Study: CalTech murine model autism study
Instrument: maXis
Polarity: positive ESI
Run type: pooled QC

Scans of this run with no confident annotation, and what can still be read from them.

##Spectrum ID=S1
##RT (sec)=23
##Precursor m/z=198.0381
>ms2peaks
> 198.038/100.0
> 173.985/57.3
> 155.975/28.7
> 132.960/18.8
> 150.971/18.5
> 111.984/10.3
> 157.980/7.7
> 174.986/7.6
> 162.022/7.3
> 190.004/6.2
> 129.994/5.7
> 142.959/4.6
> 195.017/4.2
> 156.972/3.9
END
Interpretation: Likely inorganic or metal-containing ion. (p = 0.80)

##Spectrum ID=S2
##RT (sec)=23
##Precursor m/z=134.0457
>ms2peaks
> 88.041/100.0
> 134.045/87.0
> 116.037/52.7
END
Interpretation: Best ion formula, uncertain: C4H8NO4+. This scan alone may not settle the call.

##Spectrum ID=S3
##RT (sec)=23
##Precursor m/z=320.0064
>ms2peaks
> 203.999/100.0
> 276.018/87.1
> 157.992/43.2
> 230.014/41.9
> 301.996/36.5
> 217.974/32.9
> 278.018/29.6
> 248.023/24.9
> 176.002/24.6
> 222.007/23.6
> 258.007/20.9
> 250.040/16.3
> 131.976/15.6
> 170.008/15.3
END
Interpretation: Mass differences fit H2O to 301.996, CO2 to 276.018.

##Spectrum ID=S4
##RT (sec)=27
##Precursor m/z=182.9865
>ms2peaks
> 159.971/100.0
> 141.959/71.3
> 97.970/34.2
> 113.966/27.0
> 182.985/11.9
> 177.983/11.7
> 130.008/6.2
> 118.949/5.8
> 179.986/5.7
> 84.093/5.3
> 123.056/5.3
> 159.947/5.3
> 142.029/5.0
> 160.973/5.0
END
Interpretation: Likely inorganic or metal-containing ion. (p = 0.80)

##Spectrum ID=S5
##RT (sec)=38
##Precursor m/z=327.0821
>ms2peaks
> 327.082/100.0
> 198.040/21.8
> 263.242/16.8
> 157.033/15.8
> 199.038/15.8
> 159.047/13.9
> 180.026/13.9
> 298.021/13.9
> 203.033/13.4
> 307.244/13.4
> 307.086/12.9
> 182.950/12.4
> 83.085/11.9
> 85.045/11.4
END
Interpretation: Best ion formula, uncertain: C11H16N2NaO8+. This scan alone may not settle the call.

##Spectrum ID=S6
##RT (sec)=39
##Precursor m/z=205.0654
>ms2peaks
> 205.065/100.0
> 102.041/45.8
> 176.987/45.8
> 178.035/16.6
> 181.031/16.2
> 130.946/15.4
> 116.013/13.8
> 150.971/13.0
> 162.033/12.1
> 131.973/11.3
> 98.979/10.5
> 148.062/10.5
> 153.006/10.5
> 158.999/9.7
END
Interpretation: Ion formula C7H13N2O3S+; adduct and structure open. This scan alone may not settle the call. Much of the strong signal is not assigned to this ion.

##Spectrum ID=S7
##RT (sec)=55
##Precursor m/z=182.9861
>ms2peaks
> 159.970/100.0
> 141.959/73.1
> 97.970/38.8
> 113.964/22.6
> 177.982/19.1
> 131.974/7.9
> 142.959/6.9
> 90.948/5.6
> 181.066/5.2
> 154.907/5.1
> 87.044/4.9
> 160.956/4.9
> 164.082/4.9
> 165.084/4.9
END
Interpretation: Likely inorganic or metal-containing ion. (p = 0.80)

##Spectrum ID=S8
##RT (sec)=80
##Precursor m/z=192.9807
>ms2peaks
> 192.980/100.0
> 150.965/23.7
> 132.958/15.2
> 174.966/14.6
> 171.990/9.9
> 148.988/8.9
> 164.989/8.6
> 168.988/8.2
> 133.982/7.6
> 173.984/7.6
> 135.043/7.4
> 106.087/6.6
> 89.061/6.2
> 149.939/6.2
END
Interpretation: Mass differences fit C2H4O2 to 132.958.
